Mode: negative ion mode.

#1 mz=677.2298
m/z 429.1760 intensité 100
m/z 59.0138 intensité 55 "C2H3O2-"
m/z 249.1130 intensité 42 "C14H17O4-"
m/z 71.0138 intensité 32 "C3H3O2-"
m/z 89.0244 intensité 28 "C3H5O3-"
m/z 205.1230 intensité 26 "C13H17O2-"
m/z 265.0928 intensité 23 "C10H17O8-"
m/z 101.0245 intensité 17 "C4H5O3-"
m/z 85.0295 intensité 15 "C4H5O2-"
m/z 161.1334 intensité 15 "C12H17-"
m/z 119.0350 intensité 14 "C4H7O4-"
m/z 103.0401 intensité 12 "C4H7O3-"
m/z 187.1125 intensité 12 "C13H15O-"
m/z 113.0245 intensité 12 "C5H5O3-"
m/z 229.1231 intensité 11 "C15H17O2-"
m/z 430.1806 intensité 9
m/z 179.0564 intensité 7 "C6H11O6-"
m/z 73.0294 intensité 7 "C3H5O2-"
m/z 99.0452 intensité 5 "C5H7O2-"
m/z 497.1989 intensité 5
m/z 633.2400 intensité 4 "C28H41O16-"
m/z 96.9600 intensité 4
m/z 453.1761 intensité 4
Which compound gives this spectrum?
C29H41O18-; most likely C29H42O18 as [M-H]-. No structure assigned. Energy setting: 27.5.

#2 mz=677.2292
m/z 429.1760 intensité 100
m/z 59.0138 intensité 91 "C2H3O2-"
m/z 249.1131 intensité 81 "C14H17O4-"
m/z 187.1126 intensité 61 "C13H15O-"
m/z 205.1232 intensité 59 "C13H17O2-"
m/z 71.0138 intensité 53 "C3H3O2-"
m/z 89.0245 intensité 50 "C3H5O3-"
m/z 101.0244 intensité 35 "C4H5O3-"
m/z 161.1336 intensité 30 "C12H17-"
m/z 113.0244 intensité 24 "C5H5O3-"
m/z 179.0563 intensité 24 "C6H11O6-"
m/z 119.0350 intensité 23 "C4H7O4-"
m/z 229.1234 intensité 22 "C15H17O2-"
m/z 633.2394 intensité 19
m/z 385.1870 intensité 15 "C19H29O8-"
m/z 453.1757 intensité 14
m/z 73.0294 intensité 13 "C3H5O2-"
m/z 411.1660 intensité 12 "C20H27O9-"
m/z 85.0294 intensité 11 "C4H5O2-"
m/z 161.0455 intensité 10 "C6H9O5-"
m/z 99.0453 intensité 9 "C5H7O2-"
m/z 430.1815 intensité 9
m/z 143.0349 intensité 8 "C6H7O4-"
m/z 247.1335 intensité 8
m/z 250.1165 intensité 7
m/z 115.0401 intensité 6 "C5H7O3-"
m/z 83.0140 intensité 5 "C4H3O2-"
m/z 351.1432 intensité 5
m/z 185.1332 intensité 5 "C14H17-"
m/z 265.0927 intensité 4 "C10H17O8-"
Annotation?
C29H41O18-; most likely C29H42O18 as [M-H]-. No structure assigned. Energy setting: 27.5.

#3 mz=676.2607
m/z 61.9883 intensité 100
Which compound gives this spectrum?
Formula candidates: C33H42NO14-, score 0.63. Energy setting: 27.5.

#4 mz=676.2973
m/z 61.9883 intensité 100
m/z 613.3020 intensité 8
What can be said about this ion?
Tentative composition C34H46NO13-. Energy setting: 27.5.

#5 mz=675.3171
m/z 147.0453 intensité 100 "C9H7O2-"
m/z 59.0138 intensité 30 "C2H3O2-"
m/z 78.9591 intensité 15
m/z 277.2172 intensité 7 "C18H29O2-"
m/z 152.9963 intensité 7
m/z 61.9883 intensité 5
m/z 145.0657 intensité 4 "C10H9O-"
m/z 171.1023 intensité 4 "C9H15O3-"
Which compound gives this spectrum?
Tentative composition C39H47O10-. Energy setting: 27.5.

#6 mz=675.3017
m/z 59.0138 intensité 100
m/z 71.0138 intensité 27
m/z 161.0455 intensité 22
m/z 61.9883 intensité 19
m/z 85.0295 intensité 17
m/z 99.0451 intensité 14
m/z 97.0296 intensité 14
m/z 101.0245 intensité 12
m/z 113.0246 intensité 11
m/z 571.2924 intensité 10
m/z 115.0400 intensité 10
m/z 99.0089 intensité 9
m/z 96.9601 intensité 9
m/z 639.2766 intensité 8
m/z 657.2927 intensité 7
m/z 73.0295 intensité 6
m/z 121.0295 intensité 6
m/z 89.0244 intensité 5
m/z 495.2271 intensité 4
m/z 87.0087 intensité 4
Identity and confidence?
By mass alone: 121.0295 C7H5O2-, 115.0400 C5H7O3-, 113.0246 C5H5O3-, 101.0245 C4H5O3-, 99.0451 C5H7O2-, 99.0089 C4H3O3-, 97.0296 C5H5O2-, 89.0244 C3H5O3-, 85.0295 C4H5O2-, 73.0295 C3H5O2-, 71.0138 C3H3O2-, 59.0138 C2H3O2-. Energy setting: 27.5.

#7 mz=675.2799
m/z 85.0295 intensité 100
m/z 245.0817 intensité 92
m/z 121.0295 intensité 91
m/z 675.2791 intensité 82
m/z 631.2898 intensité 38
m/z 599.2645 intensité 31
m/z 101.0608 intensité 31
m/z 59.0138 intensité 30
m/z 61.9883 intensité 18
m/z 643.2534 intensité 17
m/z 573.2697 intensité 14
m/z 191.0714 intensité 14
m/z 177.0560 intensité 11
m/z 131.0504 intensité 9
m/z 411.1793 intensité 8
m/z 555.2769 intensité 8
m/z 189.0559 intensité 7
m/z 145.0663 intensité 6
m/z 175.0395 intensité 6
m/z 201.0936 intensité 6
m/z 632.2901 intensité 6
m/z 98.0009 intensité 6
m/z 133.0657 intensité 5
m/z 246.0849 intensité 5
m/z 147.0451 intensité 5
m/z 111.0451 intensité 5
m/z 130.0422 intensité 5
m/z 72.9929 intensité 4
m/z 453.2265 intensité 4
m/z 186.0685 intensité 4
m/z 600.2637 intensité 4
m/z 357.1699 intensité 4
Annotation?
By mass alone: 101.0608 C5H9O2-, 85.0295 C4H5O2-, 59.0138 C2H3O2-. Energy setting: 27.5.

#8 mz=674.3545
m/z 209.1182 intensité 100 "C12H17O3-"
m/z 59.0138 intensité 79 "C2H3O2-"
m/z 570.3433 intensité 70
m/z 210.1217 intensité 58
m/z 429.2643 intensité 33
m/z 87.0088 intensité 23 "C3H3O3-"
m/z 61.9883 intensité 18
m/z 552.3323 intensité 15 "C30H48O9-•"
m/z 227.1290 intensité 15 "C12H19O4-"
m/z 571.3467 intensité 12
m/z 99.0451 intensité 9 "C5H7O2-"
m/z 497.2933 intensité 8 "C30H41O6-"
m/z 228.1320 intensité 8
m/z 83.0502 intensité 7 "C5H7O-"
m/z 71.0139 intensité 6 "C3H3O2-"
m/z 521.2923 intensité 6 "C32H41O6-"
m/z 253.0927 intensité 5 "C9H17O8-"
m/z 430.2672 intensité 5
m/z 573.2723 intensité 5 "C31H41O10-"
m/z 72.9932 intensité 5 "C2HO3-"
m/z 85.0295 intensité 5 "C4H5O2-"
m/z 67.0189 intensité 5 "C4H3O-"
m/z 163.1136 intensité 5 "C11H15O-"
m/z 122.0611 intensité 4 "C7H8NO-"
Best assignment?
Tentative composition C36H52NO11-. Energy setting: 27.5.

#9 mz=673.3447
m/z 211.1338 intensité 100 "C12H19O3-"
m/z 71.0138 intensité 45 "C3H3O2-"
m/z 227.1287 intensité 40 "C12H19O4-"
m/z 209.1182 intensité 40 "C12H17O3-"
m/z 59.0138 intensité 30 "C2H3O2-"
m/z 207.1025 intensité 26 "C12H15O3-"
m/z 225.1132 intensité 17 "C12H17O4-"
m/z 199.1339 intensité 16 "C11H19O3-"
m/z 673.3445 intensité 14 "C33H53O14- (precursor)"
m/z 253.0926 intensité 11
m/z 655.3334 intensité 11 "C33H51O13-"
m/z 183.1389 intensité 10 "C11H19O2-"
m/z 61.9883 intensité 9
m/z 163.1129 intensité 9 "C11H15O-"
m/z 109.0658 intensité 7 "C7H9O-"
m/z 171.1030 intensité 7 "C9H15O3-"
m/z 101.0244 intensité 7 "C4H5O3-"
m/z 463.2182 intensité 6 "C21H35O11-"
m/z 85.0296 intensité 6 "C4H5O2-"
m/z 201.1127 intensité 6
m/z 637.3250 intensité 5 "C33H49O12-"
m/z 419.2416 intensité 5
m/z 235.0822 intensité 5 "C9H15O7-"
m/z 401.2332 intensité 5 "C24H33O5-"
m/z 212.1369 intensité 4
m/z 89.0243 intensité 4 "C3H5O3-"
m/z 181.1240 intensité 4 "C11H17O2-"
Annotation?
Tentatively the lipid MGDG 24:4;O4 (C33H54O14, [M-H]-). Energy setting: 27.5.

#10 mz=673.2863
m/z 209.1182 intensité 100 "C12H17O3-"
m/z 85.0295 intensité 60 "C4H5O2-"
m/z 673.2859 intensité 24 "C35H45O13- (precursor)"
m/z 513.2493 intensité 23 "C29H37O8-"
m/z 59.0138 intensité 20 "C2H3O2-"
m/z 227.1289 intensité 15 "C12H19O4-"
m/z 61.9883 intensité 14
m/z 99.0452 intensité 9 "C5H7O2-"
m/z 555.2597 intensité 8 "C31H39O9-"
m/z 641.2606 intensité 7 "C34H41O12-"
m/z 83.0503 intensité 7 "C5H7O-"
m/z 495.2396 intensité 6 "C29H35O7-"
m/z 253.0924 intensité 6
m/z 579.2609 intensité 5 "C33H39O9-"
m/z 597.2714 intensité 4 "C33H41O10-"
m/z 210.1215 intensité 4
Identity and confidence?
Tentative composition C35H45O13-. Energy setting: 27.5.

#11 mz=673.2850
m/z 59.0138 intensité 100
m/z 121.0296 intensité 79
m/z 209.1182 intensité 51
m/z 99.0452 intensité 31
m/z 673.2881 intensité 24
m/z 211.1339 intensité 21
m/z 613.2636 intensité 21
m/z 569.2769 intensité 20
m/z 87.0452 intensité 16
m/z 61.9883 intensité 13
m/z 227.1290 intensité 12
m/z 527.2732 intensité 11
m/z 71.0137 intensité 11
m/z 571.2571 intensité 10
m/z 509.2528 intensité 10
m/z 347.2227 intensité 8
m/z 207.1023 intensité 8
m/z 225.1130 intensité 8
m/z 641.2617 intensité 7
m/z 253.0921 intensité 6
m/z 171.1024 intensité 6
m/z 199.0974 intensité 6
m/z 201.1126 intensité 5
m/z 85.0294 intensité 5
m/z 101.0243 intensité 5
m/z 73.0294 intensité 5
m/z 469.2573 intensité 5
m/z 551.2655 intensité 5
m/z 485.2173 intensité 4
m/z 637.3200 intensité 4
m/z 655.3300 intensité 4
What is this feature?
By mass alone: 101.0243 C4H5O3-, 99.0452 C5H7O2-, 87.0452 C4H7O2-, 85.0294 C4H5O2-, 73.0294 C3H5O2-, 71.0137 C3H3O2-, 59.0138 C2H3O2-. Energy setting: 27.5.

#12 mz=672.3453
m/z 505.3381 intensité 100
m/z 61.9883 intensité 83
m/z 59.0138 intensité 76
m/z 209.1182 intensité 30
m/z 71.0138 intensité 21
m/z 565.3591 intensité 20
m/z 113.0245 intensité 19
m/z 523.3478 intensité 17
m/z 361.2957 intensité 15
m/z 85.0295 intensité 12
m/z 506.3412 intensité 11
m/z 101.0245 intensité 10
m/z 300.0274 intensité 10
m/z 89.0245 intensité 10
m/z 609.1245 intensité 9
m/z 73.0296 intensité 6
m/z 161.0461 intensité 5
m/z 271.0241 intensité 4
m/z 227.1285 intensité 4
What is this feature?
By mass alone: 161.0461 C6H9O5-, 113.0245 C5H5O3-, 101.0245 C4H5O3-, 89.0245 C3H5O3-, 85.0295 C4H5O2-, 73.0296 C3H5O2-, 71.0138 C3H3O2-, 59.0138 C2H3O2-. Formula candidates: C42H46N3O5-, score 0.09. Energy setting: 27.5.

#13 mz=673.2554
m/z 351.1292 intensité 100
m/z 103.0400 intensité 45 "C4H7O3-"
m/z 59.0138 intensité 28 "C2H3O2-"
m/z 57.0344 intensité 28 "C3H5O-"
m/z 99.0451 intensité 24 "C5H7O2-"
m/z 73.0294 intensité 14 "C3H5O2-"
m/z 101.0244 intensité 13 "C4H5O3-"
m/z 85.0294 intensité 12 "C4H5O2-"
m/z 207.0873 intensité 11 "C8H15O6-"
m/z 87.0450 intensité 9 "C4H7O2-"
m/z 71.0138 intensité 8 "C3H3O2-"
m/z 125.0244 intensité 8 "C6H5O3-"
m/z 115.0401 intensité 7 "C5H7O3-"
m/z 145.0503 intensité 6 "C6H9O4-"
m/z 352.1333 intensité 6
m/z 249.0981 intensité 5 "C10H17O7-"
m/z 265.0927 intensité 5 "C10H17O8-"
m/z 113.0247 intensité 5 "C5H5O3-"
m/z 247.0818 intensité 4
What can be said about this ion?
Tentative composition C27H45O19-. Energy setting: 27.5.

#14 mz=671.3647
m/z 671.3652 intensité 100 "C34H55O13- (precursor)"
m/z 509.3115 intensité 31
m/z 150.0686 intensité 25 "C9H10O2-•"
m/z 179.1077 intensité 14 "C11H15O2-"
m/z 487.2695 intensité 12
m/z 61.9883 intensité 10
m/z 59.0138 intensité 9 "C2H3O2-"
m/z 329.1966 intensité 7
m/z 164.0842 intensité 6 "C10H12O2-•"
m/z 163.0765 intensité 4 "C10H11O2-"
m/z 510.3153 intensité 4
m/z 505.3384 intensité 3 "C26H49O9-"
m/z 87.0087 intensité 3 "C3H3O3-"
m/z 71.0138 intensité 3 "C3H3O2-"
m/z 508.3025 intensité 3
m/z 491.3013 intensité 3 "C28H43O7-"
m/z 85.0295 intensité 2 "C4H5O2-"
m/z 123.0816 intensité 2 "C8H11O-"
m/z 350.2098 intensité 2
m/z 488.2729 intensité 2
m/z 101.0247 intensité 2 "C4H5O3-"
m/z 445.2957 intensité 2 "C27H41O5-"
m/z 591.2787 intensité 2
m/z 178.0995 intensité 1
m/z 327.2173 intensité 1
m/z 89.0244 intensité 1 "C3H5O3-"
m/z 96.9604 intensité 1
m/z 99.0451 intensité 1 "C5H7O2-"
m/z 113.0247 intensité 1 "C5H5O3-"
m/z 149.0610 intensité 1 "C9H9O2-"
m/z 162.0685 intensité 1
Identity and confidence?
The ion is C34H55O13-. Energy setting: 27.5.

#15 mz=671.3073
m/z 88.9880 intensité 100 "C2HO4-"
m/z 59.0138 intensité 48 "C2H3O2-"
m/z 89.0244 intensité 27 "C3H5O3-"
m/z 60.9930 intensité 17 "CHO3-"
m/z 61.9883 intensité 10
Which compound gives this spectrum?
Tentative composition C36H47O12-. Energy setting: 27.5.

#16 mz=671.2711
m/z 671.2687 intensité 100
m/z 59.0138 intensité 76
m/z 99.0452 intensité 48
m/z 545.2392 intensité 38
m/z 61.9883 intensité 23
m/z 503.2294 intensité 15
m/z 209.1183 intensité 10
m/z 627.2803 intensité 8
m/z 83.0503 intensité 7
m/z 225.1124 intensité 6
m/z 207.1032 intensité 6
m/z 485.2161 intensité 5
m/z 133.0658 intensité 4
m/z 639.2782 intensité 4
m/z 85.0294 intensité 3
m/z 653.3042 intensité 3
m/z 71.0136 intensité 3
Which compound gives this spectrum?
By mass alone: 133.0658 C9H9O-, 99.0452 C5H7O2-, 83.0503 C5H7O-, 59.0138 C2H3O2-. Energy setting: 27.5.

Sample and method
Study organism: Melia azedarach
Instrument: Q Exactive
Study: Reference metabolome of Melia azedarach, several tissues, redundant spectra removed
